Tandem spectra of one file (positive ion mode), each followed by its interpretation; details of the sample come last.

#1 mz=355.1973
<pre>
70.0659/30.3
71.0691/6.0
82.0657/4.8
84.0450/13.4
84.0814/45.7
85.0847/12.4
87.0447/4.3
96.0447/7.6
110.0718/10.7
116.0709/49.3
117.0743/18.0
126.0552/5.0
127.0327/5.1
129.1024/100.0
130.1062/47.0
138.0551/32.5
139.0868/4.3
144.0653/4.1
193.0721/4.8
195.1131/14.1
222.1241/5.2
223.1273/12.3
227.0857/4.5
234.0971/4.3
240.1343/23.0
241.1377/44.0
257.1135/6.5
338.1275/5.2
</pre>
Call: C16H27N4O5+; most likely C16H26N4O5 as [M+H]+. No structure assigned. Estimated probability 0.89. It comes off at 2.8 min.
Fragment ions: 257.1135 C11H17N2O5+ (loss of C5H10N2); 240.1343 C11H18N3O3+; 222.1241 C11H16N3O2+; 195.1131 C10H15N2O2+; 193.0721 C8H9N4O2+; 144.0653 C6H10NO3+; 139.0868 C7H11N2O+; 138.0551 C7H8NO2+; 129.1024 C6H13N2O+; 126.0552 C6H8NO2+; 116.0709 C5H10NO2+; 110.0718 C5H8N3+; 96.0447 C5H6NO+; 87.0447 C4H7O2+; 84.0814 C5H10N+; 84.0450 C4H6NO+; 82.0657 C5H8N+; 70.0659 C4H8N+
Structure candidates for C16H26N4O5 [M+H]+, most likely first: NCCCCC(NC(=O)C1CCC(=O)N1)C(=O)N1CCCC1C(=O)O (in silico) 21%; other 79%

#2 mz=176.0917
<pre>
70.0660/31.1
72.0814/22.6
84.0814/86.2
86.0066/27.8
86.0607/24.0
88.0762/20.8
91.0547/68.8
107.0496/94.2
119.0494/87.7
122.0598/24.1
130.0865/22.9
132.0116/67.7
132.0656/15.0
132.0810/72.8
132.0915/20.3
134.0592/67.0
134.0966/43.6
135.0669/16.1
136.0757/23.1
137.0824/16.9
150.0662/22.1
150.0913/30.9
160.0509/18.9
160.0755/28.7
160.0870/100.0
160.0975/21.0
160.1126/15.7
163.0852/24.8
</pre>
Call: C7H14NO4+; most likely C7H13NO4 as [M+H]+. No structure assigned. Much of the strong signal is not assigned to this ion. It comes off at 2.8 min.

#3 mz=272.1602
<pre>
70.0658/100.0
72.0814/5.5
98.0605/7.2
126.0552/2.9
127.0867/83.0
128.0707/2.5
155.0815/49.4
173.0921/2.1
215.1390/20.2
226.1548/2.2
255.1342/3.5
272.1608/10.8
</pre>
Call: Tentatively Gly-Pro-Val, CC(C)C(NC(=O)C1CCCN1C(=O)CN)C(=O)O or a related isomer (C12H21N3O4, [M+H]+). Class: Polypeptides. Estimated probability 0.68. It comes off at 2.8 min.
Fragment ions: 272.1608 C12H22N3O4+ (precursor); 215.1390 C10H19N2O3+ (loss of C2H3NO); 155.0815 C7H11N2O2+; 127.0867 C6H11N2O+; 98.0605 C5H8NO+; 72.0814 C4H10N+; 70.0658 C4H8N+
Structure candidates for C12H21N3O4 [M+H]+, most likely first: Gly-Pro-Val, CC(C)C(NC(=O)C1CCCN1C(=O)CN)C(=O)O 68%; other 32%

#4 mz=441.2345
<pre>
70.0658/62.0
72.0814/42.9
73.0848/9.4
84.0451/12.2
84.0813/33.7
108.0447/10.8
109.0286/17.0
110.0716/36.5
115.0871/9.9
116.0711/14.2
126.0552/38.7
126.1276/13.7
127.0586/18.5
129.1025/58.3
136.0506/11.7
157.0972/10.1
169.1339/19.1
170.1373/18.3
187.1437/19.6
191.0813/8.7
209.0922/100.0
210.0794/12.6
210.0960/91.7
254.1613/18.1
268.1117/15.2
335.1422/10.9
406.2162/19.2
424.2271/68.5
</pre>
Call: Low-mass fragments fit 169.1339 C9H17N2O+, 157.0972 C7H13N2O2+, 129.1025 C6H13N2O+, 126.1276 C8H16N+, 126.0552 C6H8NO2+, 116.0711 C5H10NO2+, 115.0871 C5H11N2O+, 110.0716 C5H8N3+, 109.0286 C6H5O2+, 108.0447 C6H6NO+, 84.0813 C5H10N+. Possible markers: 110.0716 (histidine immonium), 84.0813 (lysine or pipecolate immonium). It comes off at 2.9 min.

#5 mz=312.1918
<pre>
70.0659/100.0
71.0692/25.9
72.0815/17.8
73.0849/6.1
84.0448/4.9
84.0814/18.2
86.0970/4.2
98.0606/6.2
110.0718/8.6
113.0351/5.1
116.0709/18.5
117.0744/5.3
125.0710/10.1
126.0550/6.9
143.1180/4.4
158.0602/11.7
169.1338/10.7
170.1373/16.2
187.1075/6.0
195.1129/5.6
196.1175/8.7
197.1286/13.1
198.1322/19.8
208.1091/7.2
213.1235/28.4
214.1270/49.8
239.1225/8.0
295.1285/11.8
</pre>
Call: Likely Val-pro-pro, CC(C)C(N)C(=O)N1CCCC1C(=O)N1CCCC1C(=O)O or a close isomer (C15H25N3O4, [M+H]+). Estimated probability 0.73. It comes off at 2.9 min.
Fragment ions: 213.1235 C10H17N2O3+ (loss of C5H9NO); 208.1091 C10H14N3O2+; 197.1286 C10H17N2O2+; 195.1129 C10H15N2O2+; 187.1075 C8H15N2O3+; 169.1338 C9H17N2O+; 158.0602 C10H8NO+; 143.1180 C7H15N2O+; 126.0550 C6H8NO2+; 125.0710 C6H9N2O+; 116.0709 C5H10NO2+; 113.0351 C4H5N2O2+; 110.0718 C5H8N3+; 98.0606 C5H8NO+; 86.0970 C5H12N+; 84.0814 C5H10N+; 84.0448 C4H6NO+; 72.0815 C4H10N+; 70.0659 C4H8N+
Structure candidates for C15H25N3O4 [M+H]+, most likely first: Val-pro-pro, CC(C)C(N)C(=O)N1CCCC1C(=O)N1CCCC1C(=O)O 18%; other 82%

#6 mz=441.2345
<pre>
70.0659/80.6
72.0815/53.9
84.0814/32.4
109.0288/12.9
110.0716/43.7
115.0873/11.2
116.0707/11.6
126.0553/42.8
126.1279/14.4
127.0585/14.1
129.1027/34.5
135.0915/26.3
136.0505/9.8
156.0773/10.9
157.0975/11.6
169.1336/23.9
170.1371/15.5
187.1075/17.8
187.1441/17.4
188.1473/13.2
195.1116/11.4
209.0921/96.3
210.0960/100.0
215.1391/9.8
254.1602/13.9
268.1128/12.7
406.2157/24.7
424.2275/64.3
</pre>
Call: Low-mass fragments fit 169.1336 C9H17N2O+, 157.0975 C7H13N2O2+, 156.0773 C6H10N3O2+, 136.0505 C6H6N3O+, 135.0915 C8H11N2+, 129.1027 C6H13N2O+, 126.1279 C8H16N+, 126.0553 C6H8NO2+, 116.0707 C5H10NO2+, 110.0716 C5H8N3+, 109.0288 C6H5O2+. Possible markers: 110.0716 (histidine immonium). It comes off at 2.9 min.

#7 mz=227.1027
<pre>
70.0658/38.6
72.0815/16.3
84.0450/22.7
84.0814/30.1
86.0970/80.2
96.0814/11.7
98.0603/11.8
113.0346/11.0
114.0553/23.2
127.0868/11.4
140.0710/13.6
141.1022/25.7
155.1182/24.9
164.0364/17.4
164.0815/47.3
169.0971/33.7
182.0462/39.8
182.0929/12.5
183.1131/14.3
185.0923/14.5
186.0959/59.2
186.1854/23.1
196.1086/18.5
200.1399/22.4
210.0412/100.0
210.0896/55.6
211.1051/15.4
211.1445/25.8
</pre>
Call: Composition C10H15N2O4+; not identified further. A better scan would help confirm this. It comes off at 2.9 min.

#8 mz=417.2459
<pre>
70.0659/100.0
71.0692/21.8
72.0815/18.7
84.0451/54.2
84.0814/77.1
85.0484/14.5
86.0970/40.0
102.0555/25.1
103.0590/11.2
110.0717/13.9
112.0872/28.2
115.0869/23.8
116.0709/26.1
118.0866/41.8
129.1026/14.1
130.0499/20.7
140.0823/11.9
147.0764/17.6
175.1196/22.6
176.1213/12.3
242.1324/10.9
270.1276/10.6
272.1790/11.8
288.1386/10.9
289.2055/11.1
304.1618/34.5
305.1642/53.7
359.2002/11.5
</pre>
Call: C17H33N6O6+; most likely C17H32N6O6 as [M+H]+. No structure assigned. Class: Polypeptides. A better scan would help confirm this. Estimated probability 0.93. It comes off at 3.0 min.
Fragment ions: 304.1618 C11H22N5O5+; 175.1196 C6H15N4O2+; 147.0764 C5H11N2O3+; 140.0823 C6H10N3O+; 130.0499 C5H8NO3+; 129.1026 C6H13N2O+; 118.0866 C5H12NO2+; 116.0709 C5H10NO2+; 115.0869 C5H11N2O+; 112.0872 C5H10N3+; 110.0717 C5H8N3+; 102.0555 C4H8NO2+; 86.0970 C5H12N+; 84.0814 C5H10N+; 84.0451 C4H6NO+; 72.0815 C4H10N+; 70.0659 C4H8N+

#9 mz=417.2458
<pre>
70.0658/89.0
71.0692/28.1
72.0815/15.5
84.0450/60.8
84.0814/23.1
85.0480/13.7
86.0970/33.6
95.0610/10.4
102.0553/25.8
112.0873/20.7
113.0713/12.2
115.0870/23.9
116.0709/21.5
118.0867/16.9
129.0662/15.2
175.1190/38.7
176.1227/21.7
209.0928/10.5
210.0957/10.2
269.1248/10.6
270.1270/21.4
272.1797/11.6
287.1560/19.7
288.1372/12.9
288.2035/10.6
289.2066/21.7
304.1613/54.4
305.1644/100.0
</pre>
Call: C17H33N6O6+; most likely C17H32N6O6 as [M+H]+. No structure assigned. Class: Polypeptides. Estimated probability 0.91. It comes off at 3.1 min.
Fragment ions: 304.1613 C11H22N5O5+; 288.2035 C12H26N5O3+; 269.1248 C11H17N4O4+; 209.0928 C10H13N2O3+; 175.1190 C6H15N4O2+; 129.0662 C5H9N2O2+; 118.0867 C5H12NO2+; 116.0709 C5H10NO2+; 115.0870 C5H11N2O+; 113.0713 C5H9N2O+; 112.0873 C5H10N3+; 102.0553 C4H8NO2+; 95.0610 C5H7N2+; 86.0970 C5H12N+; 84.0814 C5H10N+; 84.0450 C4H6NO+; 72.0815 C4H10N+; 70.0658 C4H8N+

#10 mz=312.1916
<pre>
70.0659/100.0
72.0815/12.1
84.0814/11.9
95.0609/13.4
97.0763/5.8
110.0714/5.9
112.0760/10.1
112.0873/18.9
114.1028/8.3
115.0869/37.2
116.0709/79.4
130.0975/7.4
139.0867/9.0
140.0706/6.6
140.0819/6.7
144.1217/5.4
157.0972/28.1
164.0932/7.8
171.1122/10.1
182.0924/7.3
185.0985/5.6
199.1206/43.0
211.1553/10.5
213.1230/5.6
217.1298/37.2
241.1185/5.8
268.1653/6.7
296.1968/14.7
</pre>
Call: C15H26N3O4+; most likely C15H25N3O4 as [M+H]+. No structure assigned. Estimated probability 0.80. It comes off at 3.1 min.
Fragment ions: 268.1653 C13H22N3O3+ (loss of C2H4O); 241.1185 C11H17N2O4+ (loss of C4H9N); 213.1230 C10H17N2O3+ (loss of C5H9NO); 182.0924 C8H12N3O2+; 171.1122 C8H15N2O2+; 157.0972 C7H13N2O2+; 140.0819 C6H10N3O+; 140.0706 C7H10NO2+; 139.0867 C7H11N2O+; 130.0975 C5H12N3O+; 116.0709 C5H10NO2+; 115.0869 C5H11N2O+; 114.1028 C5H12N3+; 112.0873 C5H10N3+; 112.0760 C6H10NO+; 110.0714 C5H8N3+; 97.0763 C5H9N2+; 95.0609 C5H7N2+; 84.0814 C5H10N+; 72.0815 C4H10N+; 70.0659 C4H8N+
Structure candidates for C15H25N3O4 [M+H]+, most likely first: Val-pro-pro, CC(C)C(N)C(=O)N1CCCC1C(=O)N1CCCC1C(=O)O 10%; other 90%

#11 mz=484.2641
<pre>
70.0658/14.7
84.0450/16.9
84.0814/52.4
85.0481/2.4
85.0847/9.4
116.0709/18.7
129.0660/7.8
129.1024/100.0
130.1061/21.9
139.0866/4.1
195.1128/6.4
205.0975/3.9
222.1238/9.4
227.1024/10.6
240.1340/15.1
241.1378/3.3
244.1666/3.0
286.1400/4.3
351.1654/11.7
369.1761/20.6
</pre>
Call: Low-mass fragments fit 129.1024 C6H13N2O+, 129.0660 C5H9N2O2+, 116.0709 C5H10NO2+, 84.0814 C5H10N+, 84.0450 C4H6NO+. Possible markers: 84.0814 (lysine or pipecolate immonium), 84.0450 (glutamate or glutamine fragment). It comes off at 3.1 min.

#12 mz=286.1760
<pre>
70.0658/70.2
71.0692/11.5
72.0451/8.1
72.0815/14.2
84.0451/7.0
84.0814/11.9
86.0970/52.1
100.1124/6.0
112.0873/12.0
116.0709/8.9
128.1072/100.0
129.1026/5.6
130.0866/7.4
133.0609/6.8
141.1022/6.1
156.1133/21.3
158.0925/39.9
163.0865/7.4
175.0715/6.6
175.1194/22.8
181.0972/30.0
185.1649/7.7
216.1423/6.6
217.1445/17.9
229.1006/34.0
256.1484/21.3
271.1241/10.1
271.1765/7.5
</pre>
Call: Ion formula probably C13H24N3O4+. Estimated probability 0.63. It comes off at 3.2 min.
Fragment ions: 217.1445 C11H21O4+ (loss of C2H3N3); 185.1649 C10H21N2O+; 181.0972 C9H13N2O2+; 175.0715 C6H11N2O4+; 158.0925 C6H12N3O2+; 156.1133 C7H14N3O+; 141.1022 C7H13N2O+; 133.0609 C4H9N2O3+; 130.0866 C6H12NO2+; 129.1026 C6H13N2O+; 128.1072 C7H14NO+; 116.0709 C5H10NO2+; 112.0873 C5H10N3+; 100.1124 C6H14N+; 86.0970 C5H12N+; 84.0814 C5H10N+; 84.0451 C4H6NO+; 72.0815 C4H10N+; 72.0451 C3H6NO+; 70.0658 C4H8N+

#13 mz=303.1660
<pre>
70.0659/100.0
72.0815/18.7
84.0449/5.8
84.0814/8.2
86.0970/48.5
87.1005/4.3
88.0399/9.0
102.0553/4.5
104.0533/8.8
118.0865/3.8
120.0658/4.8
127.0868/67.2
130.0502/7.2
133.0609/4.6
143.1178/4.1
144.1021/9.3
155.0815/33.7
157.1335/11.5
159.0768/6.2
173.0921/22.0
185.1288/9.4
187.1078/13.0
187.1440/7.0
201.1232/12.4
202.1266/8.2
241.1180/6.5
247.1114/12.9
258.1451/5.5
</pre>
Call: Ion formula probably C12H23N4O5+. Estimated probability 0.77. It comes off at 3.3 min.
Fragment ions: 258.1451 C11H20N3O4+ (loss of CH3NO); 241.1180 C11H17N2O4+ (loss of CH6N2O); 201.1232 C9H17N2O3+; 187.1440 C9H19N2O2+; 187.1078 C8H15N2O3+; 185.1288 C9H17N2O2+; 173.0921 C7H13N2O3+; 159.0768 C6H11N2O3+; 157.1335 C8H17N2O+; 155.0815 C7H11N2O2+; 144.1021 C7H14NO2+; 143.1178 C7H15N2O+; 133.0609 C4H9N2O3+; 130.0502 C5H8NO3+; 127.0868 C6H11N2O+; 120.0658 C4H10NO3+; 102.0553 C4H8NO2+; 88.0399 C3H6NO2+; 86.0970 C5H12N+; 84.0814 C5H10N+; 84.0449 C4H6NO+; 72.0815 C4H10N+; 70.0659 C4H8N+

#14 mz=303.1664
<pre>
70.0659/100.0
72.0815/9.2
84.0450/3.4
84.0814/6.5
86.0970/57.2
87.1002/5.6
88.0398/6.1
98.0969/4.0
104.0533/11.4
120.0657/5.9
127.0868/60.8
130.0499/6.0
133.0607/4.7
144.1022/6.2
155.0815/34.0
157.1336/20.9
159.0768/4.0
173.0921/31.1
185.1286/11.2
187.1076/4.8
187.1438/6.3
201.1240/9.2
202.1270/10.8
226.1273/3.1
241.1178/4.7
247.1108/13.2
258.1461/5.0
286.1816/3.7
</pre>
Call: Ion formula probably C12H23N4O5+. Estimated probability 0.77. It comes off at 3.4 min.
Fragment ions: 258.1461 C11H20N3O4+ (loss of CH3NO); 241.1178 C11H17N2O4+ (loss of CH6N2O); 201.1240 C9H17N2O3+; 187.1438 C9H19N2O2+; 187.1076 C8H15N2O3+; 185.1286 C9H17N2O2+; 173.0921 C7H13N2O3+; 157.1336 C8H17N2O+; 155.0815 C7H11N2O2+; 144.1022 C7H14NO2+; 133.0607 C4H9N2O3+; 130.0499 C5H8NO3+; 127.0868 C6H11N2O+; 120.0657 C4H10NO3+; 98.0969 C6H12N+; 88.0398 C3H6NO2+; 86.0970 C5H12N+; 84.0814 C5H10N+; 72.0815 C4H10N+; 70.0659 C4H8N+

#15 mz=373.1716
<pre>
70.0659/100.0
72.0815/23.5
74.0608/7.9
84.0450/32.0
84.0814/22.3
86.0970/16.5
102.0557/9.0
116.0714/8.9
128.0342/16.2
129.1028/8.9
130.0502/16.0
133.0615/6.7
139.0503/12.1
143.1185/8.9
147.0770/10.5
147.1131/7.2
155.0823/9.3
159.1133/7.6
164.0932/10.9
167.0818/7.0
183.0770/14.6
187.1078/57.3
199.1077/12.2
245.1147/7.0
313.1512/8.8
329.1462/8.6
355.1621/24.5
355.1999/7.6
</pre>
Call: C15H25N4O7+; most likely C15H24N4O7 as [M+H]+. No structure assigned. Estimated probability 0.80. It comes off at 3.4 min.
Fragment ions: 355.1621 C15H23N4O6+ (loss of H2O); 329.1462 C13H21N4O6+ (loss of C2H4O); 313.1512 C13H21N4O5+ (loss of C2H4O2); 199.1077 C9H15N2O3+; 187.1078 C8H15N2O3+; 183.0770 C8H11N2O3+; 167.0818 C8H11N2O2+; 159.1133 C7H15N2O2+; 155.0823 C7H11N2O2+; 147.1131 C6H15N2O2+; 147.0770 C5H11N2O3+; 143.1185 C7H15N2O+; 139.0503 C6H7N2O2+; 133.0615 C4H9N2O3+; 130.0502 C5H8NO3+; 129.1028 C6H13N2O+; 128.0342 C5H6NO3+; 116.0714 C5H10NO2+; 102.0557 C4H8NO2+; 86.0970 C5H12N+; 84.0814 C5H10N+; 84.0450 C4H6NO+; 74.0608 C3H8NO+; 72.0815 C4H10N+; 70.0659 C4H8N+

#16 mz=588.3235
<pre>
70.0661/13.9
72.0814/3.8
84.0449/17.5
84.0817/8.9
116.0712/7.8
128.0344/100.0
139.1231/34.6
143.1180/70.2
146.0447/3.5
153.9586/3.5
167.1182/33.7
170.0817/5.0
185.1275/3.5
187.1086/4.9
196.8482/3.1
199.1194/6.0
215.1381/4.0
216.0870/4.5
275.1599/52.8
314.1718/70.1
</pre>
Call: Ion formula probably C26H46N5O10+. This spectrum alone may not be enough to confirm it. Estimated probability 0.71. It comes off at 3.5 min.
Fragment ions: 314.1718 C14H24N3O5+; 275.1599 C12H23N2O5+; 216.0870 C9H14NO5+; 199.1194 C8H15N4O2+; 187.1086 C8H15N2O3+; 170.0817 C8H12NO3+; 167.1182 C9H15N2O+; 143.1180 C7H15N2O+; 139.1231 C8H15N2+; 128.0344 C5H6NO3+; 116.0712 C5H10NO2+; 84.0817 C5H10N+; 84.0449 C4H6NO+; 70.0661 C4H8N+

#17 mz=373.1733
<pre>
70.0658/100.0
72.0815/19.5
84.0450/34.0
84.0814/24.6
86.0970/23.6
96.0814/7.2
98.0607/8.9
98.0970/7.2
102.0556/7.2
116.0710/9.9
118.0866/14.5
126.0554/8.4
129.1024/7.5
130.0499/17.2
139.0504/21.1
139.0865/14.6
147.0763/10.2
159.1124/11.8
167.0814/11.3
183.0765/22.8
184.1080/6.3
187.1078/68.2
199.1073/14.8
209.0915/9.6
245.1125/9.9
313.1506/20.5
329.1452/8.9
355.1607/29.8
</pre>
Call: C15H25N4O7+; most likely C15H24N4O7 as [M+H]+. No structure assigned. Estimated probability 0.81. It comes off at 3.6 min.
Fragment ions: 329.1452 C13H21N4O6+ (loss of C2H4O); 313.1506 C13H21N4O5+ (loss of C2H4O2); 209.0915 C10H13N2O3+; 199.1073 C9H15N2O3+; 187.1078 C8H15N2O3+; 184.1080 C8H14N3O2+; 183.0765 C8H11N2O3+; 167.0814 C8H11N2O2+; 159.1124 C7H15N2O2+; 147.0763 C5H11N2O3+; 139.0865 C7H11N2O+; 139.0504 C6H7N2O2+; 130.0499 C5H8NO3+; 129.1024 C6H13N2O+; 126.0554 C6H8NO2+; 118.0866 C5H12NO2+; 116.0710 C5H10NO2+; 102.0556 C4H8NO2+; 98.0970 C6H12N+; 98.0607 C5H8NO+; 96.0814 C6H10N+; 86.0970 C5H12N+; 84.0814 C5H10N+; 84.0450 C4H6NO+; 72.0815 C4H10N+; 70.0658 C4H8N+

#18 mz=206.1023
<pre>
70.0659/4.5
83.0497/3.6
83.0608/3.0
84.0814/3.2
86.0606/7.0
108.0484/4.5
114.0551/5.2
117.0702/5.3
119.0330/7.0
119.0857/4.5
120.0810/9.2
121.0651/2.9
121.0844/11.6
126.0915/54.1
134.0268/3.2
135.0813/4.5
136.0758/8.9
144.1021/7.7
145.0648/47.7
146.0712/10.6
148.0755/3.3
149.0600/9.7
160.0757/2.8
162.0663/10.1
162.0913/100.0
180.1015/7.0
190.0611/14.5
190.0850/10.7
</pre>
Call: Ion formula probably C8H16NO5+. Much of the strong signal is not assigned to this ion. It comes off at 3.6 min.

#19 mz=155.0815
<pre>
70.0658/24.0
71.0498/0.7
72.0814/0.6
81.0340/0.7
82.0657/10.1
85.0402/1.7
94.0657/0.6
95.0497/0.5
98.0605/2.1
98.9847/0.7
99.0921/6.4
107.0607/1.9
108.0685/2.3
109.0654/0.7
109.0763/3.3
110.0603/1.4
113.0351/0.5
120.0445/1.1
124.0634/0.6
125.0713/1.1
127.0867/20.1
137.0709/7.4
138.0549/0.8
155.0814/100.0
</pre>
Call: Likely Cyclo-prolylglycine, O=C1NCC(=O)N2CCCC12 or a close isomer (C7H10N2O2, [M+H]+). Estimated probability 0.77. It comes off at 3.7 min.
Fragment ions: 155.0814 C7H11N2O2+ (precursor); 137.0709 C7H9N2O+ (loss of H2O); 127.0867 C6H11N2O+ (loss of CO); 125.0713 C6H9N2O+ (loss of CH2O); 120.0445 C7H6NO+ (loss of H2O + NH3); 110.0603 C6H8NO+ (loss of CH3NO); 109.0763 C6H9N2+ (loss of CH2O2); 107.0607 C6H7N2+ (loss of CH4O2); 99.0921 C5H11N2+ (loss of C2O2); 98.0605 C5H8NO+ (loss of C2H3NO); 85.0402 C3H5N2O+ (loss of C4H6O); 82.0657 C5H8N+ (loss of C2H3NO2); 70.0658 C4H8N+ (loss of C3H3NO2)
Structure candidates for C7H10N2O2 [M+H]+, most likely first: Cyclo-prolylglycine, O=C1NCC(=O)N2CCCC12 24%; 3-propylidenepiperazine-2,5-dione, CCC=C1NC(=O)CNC1=O 4%; other 72%

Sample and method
Study organism: Streptomyces
Mass spectrometer: Q Exactive
Study design: Streptomyces species, including clavulanic acid producers, were grown on solid media and extracted with methanol (M) or PBS. Extracts were compared by untargeted LC-MS/MS to link metabolites to biosynthetic gene clusters. Runs include overexpression and knockout strains versus wild type, several media, environmental samples, media controls and blanks.
Genotype: wild type
Extract: methanol
Medium: SY
Dataset: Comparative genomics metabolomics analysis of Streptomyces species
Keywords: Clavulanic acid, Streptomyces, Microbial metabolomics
